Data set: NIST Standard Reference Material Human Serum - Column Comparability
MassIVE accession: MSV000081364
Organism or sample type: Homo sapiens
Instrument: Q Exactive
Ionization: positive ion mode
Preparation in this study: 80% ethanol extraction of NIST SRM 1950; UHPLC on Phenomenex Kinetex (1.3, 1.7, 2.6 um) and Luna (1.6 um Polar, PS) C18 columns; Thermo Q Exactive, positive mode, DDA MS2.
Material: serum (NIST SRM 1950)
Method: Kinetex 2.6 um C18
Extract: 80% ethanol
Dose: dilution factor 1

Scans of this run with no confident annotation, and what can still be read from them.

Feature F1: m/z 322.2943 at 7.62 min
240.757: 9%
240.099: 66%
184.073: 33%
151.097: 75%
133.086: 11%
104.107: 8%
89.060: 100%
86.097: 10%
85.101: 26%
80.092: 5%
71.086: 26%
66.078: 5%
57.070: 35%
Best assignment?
Small ions: 151.097 C6H15O4+, 104.107 C5H14NO+, 89.060 C4H9O2+, 86.097 C5H12N+, 85.101 C6H13+, 71.086 C5H11+, 57.070 C4H9+. Often a marker: 89.060 (polyethylene glycol unit); isomers are possible.

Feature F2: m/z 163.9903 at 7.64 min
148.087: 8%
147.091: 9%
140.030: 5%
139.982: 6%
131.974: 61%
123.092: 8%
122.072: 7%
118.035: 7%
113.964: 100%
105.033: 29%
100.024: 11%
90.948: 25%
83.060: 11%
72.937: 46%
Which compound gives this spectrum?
Reads as inorganic or metal-containing ion.

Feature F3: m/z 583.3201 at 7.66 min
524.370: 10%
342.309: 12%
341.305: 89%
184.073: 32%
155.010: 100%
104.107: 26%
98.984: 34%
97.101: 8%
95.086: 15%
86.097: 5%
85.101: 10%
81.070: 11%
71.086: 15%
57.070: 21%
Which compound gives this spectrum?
Small ions: 104.107 C5H14NO+, 97.101 C7H13+, 95.086 C7H11+, 86.097 C5H12N+, 85.101 C6H13+, 81.070 C6H9+, 71.086 C5H11+, 57.070 C4H9+. Often a marker: 104.107 (choline); isomers are possible.

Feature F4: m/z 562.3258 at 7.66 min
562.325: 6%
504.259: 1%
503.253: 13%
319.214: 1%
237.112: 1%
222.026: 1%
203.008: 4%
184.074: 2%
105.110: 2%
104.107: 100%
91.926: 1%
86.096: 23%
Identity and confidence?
A weak lead: LPC 18:0, C26H54NO7P, [M+K]+.
Annotated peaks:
  562.325 C26H54KNO7P+ (precursor)
  503.253 C23H45KO7P+ loss of C3H9N
  104.107 C5H14NO+
  86.096 C5H12N+

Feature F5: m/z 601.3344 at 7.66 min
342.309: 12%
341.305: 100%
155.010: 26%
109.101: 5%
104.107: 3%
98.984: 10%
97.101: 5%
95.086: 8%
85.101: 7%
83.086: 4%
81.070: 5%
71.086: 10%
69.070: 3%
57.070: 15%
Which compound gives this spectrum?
A weak lead: LPI 18:0, C27H53O12P, [M+H]+.
Annotated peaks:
  341.305 C21H41O3+
  155.010 C3H8O5P+
  109.101 C8H13+
  98.984 H4O4P+
  97.101 C7H13+
  95.086 C7H11+
  85.101 C6H13+
  81.070 C6H9+
  71.086 C5H11+
  57.070 C4H9+

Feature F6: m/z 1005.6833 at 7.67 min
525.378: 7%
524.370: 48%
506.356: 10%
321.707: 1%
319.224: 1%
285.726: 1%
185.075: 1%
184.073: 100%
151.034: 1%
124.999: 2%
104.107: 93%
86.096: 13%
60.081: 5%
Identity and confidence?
Small ions: 104.107 C5H14NO+, 86.096 C5H12N+. Often a marker: 104.107 (choline); isomers are possible.

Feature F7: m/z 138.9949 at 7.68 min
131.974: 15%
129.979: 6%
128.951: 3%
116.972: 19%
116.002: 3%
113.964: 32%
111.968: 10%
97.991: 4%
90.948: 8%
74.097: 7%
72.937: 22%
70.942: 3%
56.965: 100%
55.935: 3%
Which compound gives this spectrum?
Reads as inorganic or metal-containing ion.

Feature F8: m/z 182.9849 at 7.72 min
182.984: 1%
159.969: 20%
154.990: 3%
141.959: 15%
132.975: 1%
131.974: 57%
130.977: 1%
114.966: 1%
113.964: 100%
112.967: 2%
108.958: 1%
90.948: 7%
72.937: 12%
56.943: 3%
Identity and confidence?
Reads as inorganic or metal-containing ion.
